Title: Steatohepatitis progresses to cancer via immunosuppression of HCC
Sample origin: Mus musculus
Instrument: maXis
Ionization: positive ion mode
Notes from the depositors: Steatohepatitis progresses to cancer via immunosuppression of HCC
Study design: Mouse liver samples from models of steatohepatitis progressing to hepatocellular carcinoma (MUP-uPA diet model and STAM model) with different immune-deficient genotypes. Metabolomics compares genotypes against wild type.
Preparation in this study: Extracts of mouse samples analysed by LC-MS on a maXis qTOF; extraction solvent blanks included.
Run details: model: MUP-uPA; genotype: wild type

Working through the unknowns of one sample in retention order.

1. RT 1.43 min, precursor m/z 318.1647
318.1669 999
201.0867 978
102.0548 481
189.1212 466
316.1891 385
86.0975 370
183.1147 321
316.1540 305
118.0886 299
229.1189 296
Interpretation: Best ion formula, uncertain: C13H24N3O6+. Estimated probability 0.53.
Fragment ions: 86.0975 = C5H12N+; 102.0548 = C4H8NO2+; 189.1212 = C8H17N2O3+; 201.0867 = C8H13N2O4+; 229.1189 = C10H17N2O4+ (C3H7NO2 lost); 318.1669 = C13H24N3O6+ (precursor)

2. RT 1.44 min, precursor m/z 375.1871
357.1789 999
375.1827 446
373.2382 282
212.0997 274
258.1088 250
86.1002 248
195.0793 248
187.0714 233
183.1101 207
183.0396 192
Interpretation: C15H27N4O7+; most likely C15H26N4O7 as [M+H]+. No structure assigned. This scan alone may not settle the call. Estimated probability 0.93.
Candidates for C15H26N4O7 [M+H]+, with the chance of each: Gln-Glu-Val, CC(C)C(NC(=O)C(CCC(=O)O)NC(=O)C(N)CCC(N)=O)C(=O)O 0.31; Glu-Gln-Val, CC(C)C(NC(=O)C(CCC(N)=O)NC(=O)C(N)CCC(=O)O)C(=O)O 0.08; something else 0.61
Fragment ions: 183.0396 = C7H7N2O4+; 187.0714 = C7H11N2O4+; 357.1789 = C15H25N4O6+ (H2O lost); 375.1827 = C15H27N4O7+ (precursor)

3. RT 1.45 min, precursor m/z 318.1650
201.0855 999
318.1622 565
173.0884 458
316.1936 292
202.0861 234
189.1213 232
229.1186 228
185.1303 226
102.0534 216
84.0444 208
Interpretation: C13H24N3O6+; most likely C13H23N3O6 as [M+H]+. No structure assigned. This scan alone may not settle the call. Estimated probability 0.93.
Fragment ions: 84.0444 = C4H6NO+; 102.0534 = C4H8NO2+; 189.1213 = C8H17N2O3+; 201.0855 = C8H13N2O4+; 229.1186 = C10H17N2O4+ (C3H7NO2 lost); 318.1622 = C13H24N3O6+ (precursor)

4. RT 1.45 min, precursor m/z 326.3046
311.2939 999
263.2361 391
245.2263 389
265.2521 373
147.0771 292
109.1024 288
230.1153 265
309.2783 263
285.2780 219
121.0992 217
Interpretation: Ion formula C20H40NO2+; adduct and structure open. Estimated probability 0.95.
Fragment ions: 121.0992 = C9H13+; 245.2263 = C18H29+ (C2H11NO2 lost); 263.2361 = C18H31O+ (C2H9NO lost); 265.2521 = C18H33O+ (C2H7NO lost); 285.2780 = C18H37O2+ (C2H3N lost); 309.2783 = C20H37O2+ (NH3 lost)

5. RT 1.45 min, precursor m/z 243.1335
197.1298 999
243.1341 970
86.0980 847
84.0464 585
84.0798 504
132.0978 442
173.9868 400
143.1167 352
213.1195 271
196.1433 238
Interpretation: C11H19N2O4+; most likely C11H18N2O4 as [M+H]+. No structure assigned.

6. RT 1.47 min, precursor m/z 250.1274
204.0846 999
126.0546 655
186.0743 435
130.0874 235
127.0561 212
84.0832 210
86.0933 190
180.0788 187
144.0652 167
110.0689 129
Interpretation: Tentatively CCOC1OC(CO)C(O)C(O)C1NC(C)=O (C10H19NO6, [M+H]+). This scan alone may not settle the call. Estimated probability 0.61.
Candidates for C10H19NO6 [M+H]+, with the chance of each: CCOC1OC(CO)C(O)C(O)C1NC(C)=O 0.61; COC1OC(CO)C(O)C(OC)C1NC(C)=O 0.03; something else 0.36
Fragment ions: 126.0546 = C6H8NO2+; 144.0652 = C6H10NO3+; 186.0743 = C8H12NO4+ (C2H8O2 lost); 204.0846 = C8H14NO5+ (C2H6O lost)

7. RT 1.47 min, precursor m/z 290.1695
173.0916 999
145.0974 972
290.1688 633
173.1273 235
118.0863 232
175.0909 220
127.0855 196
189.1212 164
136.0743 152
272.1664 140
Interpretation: Best ion formula, uncertain: C12H24N3O5+. This scan alone may not settle the call. Estimated probability 0.86.
Candidates for C12H23N3O5 [M+H]+, with the chance of each: Ala-Ser-Ile, CCC(C)C(NC(=O)C(CO)NC(=O)C(C)N)C(=O)O 0.11; something else 0.89
Fragment ions: 118.0863 = C5H12NO2+; 127.0855 = C6H11N2O+; 136.0743 = C8H10NO+; 145.0974 = C6H13N2O2+; 173.0916 = C7H13N2O3+; 173.1273 = C8H17N2O2+; 189.1212 = C8H17N2O3+; 290.1688 = C12H24N3O5+ (precursor)

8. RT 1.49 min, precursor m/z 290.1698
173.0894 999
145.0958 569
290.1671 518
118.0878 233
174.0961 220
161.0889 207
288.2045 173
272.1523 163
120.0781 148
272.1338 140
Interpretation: Best ion formula, uncertain: C12H24N3O5+. This scan alone may not settle the call.

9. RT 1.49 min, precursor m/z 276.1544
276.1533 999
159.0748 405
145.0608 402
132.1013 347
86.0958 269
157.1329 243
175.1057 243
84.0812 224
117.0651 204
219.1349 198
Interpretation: C11H22N3O5+; most likely C11H21N3O5 as [M+H]+. No structure assigned. This scan alone may not settle the call. Estimated probability 0.88.
Candidates for C11H21N3O5 [M+H]+, with the chance of each: Ser-Gly-Ile, CCC(C)C(NC(=O)CNC(=O)C(N)CO)C(=O)O 0.09; Ser-Gly-Leu, CC(C)CC(NC(=O)CNC(=O)C(N)CO)C(=O)O 0.06; something else 0.85
Fragment ions: 84.0812 = C5H10N+; 86.0958 = C5H12N+; 117.0651 = C4H9N2O2+; 132.1013 = C6H14NO2+; 145.0608 = C5H9N2O3+; 157.1329 = C8H17N2O+; 159.0748 = C6H11N2O3+; 175.1057 = C7H15N2O3+; 219.1349 = C9H19N2O4+ (C2H3NO lost); 276.1533 = C11H22N3O5+ (precursor)

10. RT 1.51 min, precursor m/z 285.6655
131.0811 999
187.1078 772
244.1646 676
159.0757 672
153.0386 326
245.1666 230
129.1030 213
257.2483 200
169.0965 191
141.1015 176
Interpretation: Not annotated.

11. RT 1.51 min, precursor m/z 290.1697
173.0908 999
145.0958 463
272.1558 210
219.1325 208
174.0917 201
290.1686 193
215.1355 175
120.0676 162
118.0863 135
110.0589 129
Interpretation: Best ion formula, uncertain: C12H24N3O5+. This scan alone may not settle the call. Estimated probability 0.86.
Candidates for C12H23N3O5 [M+H]+, with the chance of each: Ala-Ser-Ile, CCC(C)C(NC(=O)C(CO)NC(=O)C(C)N)C(=O)O 0.11; something else 0.89
Fragment ions: 110.0589 = C6H8NO+; 118.0863 = C5H12NO2+; 145.0958 = C6H13N2O2+; 173.0908 = C7H13N2O3+; 219.1325 = C9H19N2O4+ (C3H5NO lost); 290.1686 = C12H24N3O5+ (precursor)

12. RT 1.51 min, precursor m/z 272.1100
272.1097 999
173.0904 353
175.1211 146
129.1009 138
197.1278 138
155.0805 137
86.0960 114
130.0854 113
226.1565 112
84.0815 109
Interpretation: Best ion formula, uncertain: C10H19NNaO6+. Another ion of the same compound would help confirm this.

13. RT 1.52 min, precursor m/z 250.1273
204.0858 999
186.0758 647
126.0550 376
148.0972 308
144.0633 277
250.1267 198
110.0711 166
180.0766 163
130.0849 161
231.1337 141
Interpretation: C10H20NO6+; most likely C10H19NO6 as [M+H]+. No structure assigned. This scan alone may not settle the call. Estimated probability 0.79.
Candidates for C10H19NO6 [M+H]+, with the chance of each: CCOC1OC(CO)C(O)C(O)C1NC(C)=O 0.25; COC1OC(CO)C(O)C(OC)C1NC(C)=O 0.12; something else 0.63
Fragment ions: 126.0550 = C6H8NO2+; 130.0849 = C6H12NO2+; 148.0972 = C6H14NO3+; 186.0758 = C8H12NO4+ (C2H8O2 lost); 204.0858 = C8H14NO5+ (C2H6O lost); 250.1267 = C10H20NO6+ (precursor)

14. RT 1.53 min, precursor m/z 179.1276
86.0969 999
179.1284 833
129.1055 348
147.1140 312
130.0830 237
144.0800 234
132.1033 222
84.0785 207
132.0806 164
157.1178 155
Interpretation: Fragments with one fitting formula: 132.0806 C9H10N+, 86.0969 C5H12N+. Often a marker: 86.0969 (leucine or isoleucine immonium); isomers are possible.

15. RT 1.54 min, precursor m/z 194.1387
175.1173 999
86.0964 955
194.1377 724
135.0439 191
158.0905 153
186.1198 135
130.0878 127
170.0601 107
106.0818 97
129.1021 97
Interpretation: Fragments with one fitting formula: 86.0964 C5H12N+. Often a marker: 86.0964 (leucine or isoleucine immonium); isomers are possible.

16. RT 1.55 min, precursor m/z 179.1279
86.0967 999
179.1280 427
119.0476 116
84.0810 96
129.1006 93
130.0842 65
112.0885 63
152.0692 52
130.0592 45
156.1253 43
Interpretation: Fragments with one fitting formula: 86.0967 C5H12N+, 84.0810 C5H10N+. Often a marker: 86.0967 (leucine or isoleucine immonium); isomers are possible. Candidate ion formulas, none certain: C9H15N4+ (score 0.10, explains 39%).

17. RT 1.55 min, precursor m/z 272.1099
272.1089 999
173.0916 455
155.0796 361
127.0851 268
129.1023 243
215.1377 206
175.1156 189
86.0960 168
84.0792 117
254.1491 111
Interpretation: Best ion formula, uncertain: C10H19NNaO6+. Another ion of the same compound would help confirm this.

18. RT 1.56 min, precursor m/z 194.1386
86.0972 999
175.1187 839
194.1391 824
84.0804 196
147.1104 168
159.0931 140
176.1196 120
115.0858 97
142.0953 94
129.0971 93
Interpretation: Fragments with one fitting formula: 115.0858 C5H11N2O+, 86.0972 C5H12N+. Often a marker: 86.0972 (leucine or isoleucine immonium); isomers are possible. Candidate ion formulas, none certain: C8H20NO4+ (score 0.16, explains 35%).

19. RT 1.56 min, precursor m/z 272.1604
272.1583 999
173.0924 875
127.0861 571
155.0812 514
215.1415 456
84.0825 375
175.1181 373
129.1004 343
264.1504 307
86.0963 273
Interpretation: C12H22N3O4+; most likely C12H21N3O4 as [M+H]+. No structure assigned. This scan alone may not settle the call. Estimated probability 0.81.
Fragment ions: 86.0963 = C5H12N+; 127.0861 = C6H11N2O+; 129.1004 = C6H13N2O+; 155.0812 = C7H11N2O2+; 173.0924 = C7H13N2O3+ (C5H9NO lost); 272.1583 = C12H22N3O4+ (precursor)

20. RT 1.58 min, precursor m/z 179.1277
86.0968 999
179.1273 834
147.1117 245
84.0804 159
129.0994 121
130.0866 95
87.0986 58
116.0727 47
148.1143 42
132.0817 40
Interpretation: Fragments with one fitting formula: 86.0968 C5H12N+, 84.0804 C5H10N+. Often a marker: 86.0968 (leucine or isoleucine immonium), 84.0804 (lysine or pipecolate immonium); isomers are possible.

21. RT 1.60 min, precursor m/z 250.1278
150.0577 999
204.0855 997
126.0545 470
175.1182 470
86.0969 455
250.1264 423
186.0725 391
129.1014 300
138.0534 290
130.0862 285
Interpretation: C10H20NO6+; most likely C10H19NO6 as [M+H]+. No structure assigned. This scan alone may not settle the call. Estimated probability 0.77.
Candidates for C10H19NO6 [M+H]+, with the chance of each: CCOC1OC(CO)C(O)C(O)C1NC(C)=O 0.15; COC1OC(CO)C(O)C(OC)C1NC(C)=O 0.06; something else 0.79
Fragment ions: 86.0969 = C5H12N+; 126.0545 = C6H8NO2+; 130.0862 = C6H12NO2+; 138.0534 = C7H8NO2+; 204.0855 = C8H14NO5+ (C2H6O lost); 250.1264 = C10H20NO6+ (precursor)

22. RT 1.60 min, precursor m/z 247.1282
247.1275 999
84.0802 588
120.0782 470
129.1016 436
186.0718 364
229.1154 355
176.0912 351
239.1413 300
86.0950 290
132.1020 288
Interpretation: Best ion formula, uncertain: C10H19N2O5+. Estimated probability 0.78.
Fragment ions: 84.0802 = C5H10N+; 86.0950 = C5H12N+; 129.1016 = C6H13N2O+; 132.1020 = C6H14NO2+; 176.0912 = C7H14NO4+ (C3H5NO lost); 229.1154 = C10H17N2O4+ (H2O lost); 247.1275 = C10H19N2O5+ (precursor)

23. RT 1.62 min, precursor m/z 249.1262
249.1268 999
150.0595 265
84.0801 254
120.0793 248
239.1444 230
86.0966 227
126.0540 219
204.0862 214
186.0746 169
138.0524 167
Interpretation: Ion formula C10H21N2O3S+; adduct and structure open. This scan alone may not settle the call. Estimated probability 0.97.
Fragment ions: 84.0801 = C5H10N+; 86.0966 = C5H12N+; 120.0793 = C8H10N+; 126.0540 = C6H8NO2+; 249.1268 = C10H21N2O3S+ (precursor)

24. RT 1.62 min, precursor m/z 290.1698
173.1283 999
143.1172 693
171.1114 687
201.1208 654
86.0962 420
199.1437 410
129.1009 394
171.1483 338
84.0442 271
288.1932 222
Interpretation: Best ion formula, uncertain: C12H24N3O5+. Estimated probability 0.63.
Candidates for C12H23N3O5 [M+H]+, with the chance of each: Ala-Val-Thr, CC(N)C(=O)NC(C(=O)NC(C(=O)O)C(C)O)C(C)C 0.07; Gly-Leu-Thr, CC(C)CC(NC(=O)CN)C(=O)NC(C(=O)O)C(C)O 0.07; Gly-Ile-Thr, CCC(C)C(NC(=O)CN)C(=O)NC(C(=O)O)C(C)O 0.05; CCCC(NC(=O)C(C)N)C(=O)NC(C(=O)O)C(C)O (in silico) 0.04; something else 0.77
Fragment ions: 84.0442 = C4H6NO+; 86.0962 = C5H12N+; 129.1009 = C6H13N2O+; 143.1172 = C7H15N2O+; 171.1114 = C8H15N2O2+; 171.1483 = C9H19N2O+; 173.1283 = C8H17N2O2+; 199.1437 = C10H19N2O2+ (C2H5NO3 lost); 201.1208 = C9H17N2O3+ (C3H7NO2 lost)

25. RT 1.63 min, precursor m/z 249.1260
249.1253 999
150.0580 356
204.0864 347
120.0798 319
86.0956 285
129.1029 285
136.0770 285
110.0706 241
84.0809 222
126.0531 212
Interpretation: Tentatively met-val, CSCCC(N)C(=O)NC(C(=O)O)C(C)C or a related isomer (C10H20N2O3S, [M+H]+). This scan alone may not settle the call. Estimated probability 0.57.
Candidates for C10H20N2O3S [M+H]+, with the chance of each: met-val, CSCCC(N)C(=O)NC(C(=O)O)C(C)C 0.40; something else 0.60
Fragment ions: 84.0809 = C5H10N+; 86.0956 = C5H12N+; 120.0798 = C8H10N+; 126.0531 = C6H8NO2+; 129.1029 = C6H13N2O+; 136.0770 = C5H14NOS+; 150.0580 = C5H12NO2S+ (C5H9NO lost); 249.1253 = C10H21N2O3S+ (precursor)

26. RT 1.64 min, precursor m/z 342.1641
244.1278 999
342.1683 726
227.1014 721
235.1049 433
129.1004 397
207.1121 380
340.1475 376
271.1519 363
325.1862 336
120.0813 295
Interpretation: C15H24N3O6+; most likely C15H23N3O6 as [M+H]+. No structure assigned. This scan alone may not settle the call. Estimated probability 0.90.
Candidates for C15H23N3O6 [M+H]+, with the chance of each: Pro-Glu-Pro, O=C(O)CCC(NC(=O)C1CCCN1)C(=O)N1CCCC1C(=O)O 0.20; something else 0.80
Fragment ions: 120.0813 = C8H10N+; 129.1004 = C6H13N2O+; 207.1121 = C11H15N2O2+; 227.1014 = C10H15N2O4+; 235.1049 = C12H15N2O3+; 244.1278 = C10H18N3O4+ (C5H6O2 lost); 271.1519 = C14H23O5+ (CHN3O lost); 342.1683 = C15H24N3O6+ (precursor)

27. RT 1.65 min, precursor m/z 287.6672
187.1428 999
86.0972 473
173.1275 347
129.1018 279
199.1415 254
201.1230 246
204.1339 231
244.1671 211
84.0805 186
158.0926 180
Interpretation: Fragments with one fitting formula: 86.0972 C5H12N+, 84.0805 C5H10N+. Often a marker: 86.0972 (leucine or isoleucine immonium), 84.0805 (lysine or pipecolate immonium); isomers are possible.

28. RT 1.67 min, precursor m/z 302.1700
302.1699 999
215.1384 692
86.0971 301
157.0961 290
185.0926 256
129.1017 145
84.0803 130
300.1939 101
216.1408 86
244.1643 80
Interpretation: C13H24N3O5+; most likely C13H23N3O5 as [M+H]+. No structure assigned. Estimated probability 0.84.
Fragment ions: 84.0803 = C5H10N+; 86.0971 = C5H12N+; 129.1017 = C6H13N2O+; 157.0961 = C7H13N2O2+; 185.0926 = C8H13N2O3+; 215.1384 = C10H19N2O3+ (C3H5NO2 lost); 244.1643 = C11H22N3O3+ (C2H2O2 lost); 302.1699 = C13H24N3O5+ (precursor)

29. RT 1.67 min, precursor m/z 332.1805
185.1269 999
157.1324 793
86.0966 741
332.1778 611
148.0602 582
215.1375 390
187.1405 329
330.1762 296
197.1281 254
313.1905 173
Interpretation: Best ion formula, uncertain: C14H26N3O6+. Estimated probability 0.80.
Candidates for C14H25N3O6 [M+H]+, with the chance of each: Ile-Ala-Glu, CCC(C)C(N)C(=O)NC(C)C(=O)NC(CCC(=O)O)C(=O)O 0.07; Ala-Ile-Glu, CCC(C)C(NC(=O)C(C)N)C(=O)NC(CCC(=O)O)C(=O)O 0.04; something else 0.89
Fragment ions: 86.0966 = C5H12N+; 148.0602 = C5H10NO4+; 157.1324 = C8H17N2O+; 185.1269 = C9H17N2O2+; 197.1281 = C10H17N2O2+; 215.1375 = C10H19N2O3+

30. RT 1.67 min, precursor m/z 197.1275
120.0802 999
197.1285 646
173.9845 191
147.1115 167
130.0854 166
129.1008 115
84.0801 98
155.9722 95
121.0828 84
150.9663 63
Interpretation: Ion formula C10H17N2O2+; adduct and structure open. This scan alone may not settle the call. Estimated probability 0.90.
Fragment ions: 84.0801 = C5H10N+; 120.0802 = C8H10N+ (C2H7NO2 lost); 129.1008 = C6H13N2O+ (C4H4O lost); 130.0854 = C6H12NO2+ (C4H5N lost); 147.1115 = C6H15N2O2+ (C4H2 lost); 197.1285 = C10H17N2O2+ (precursor)
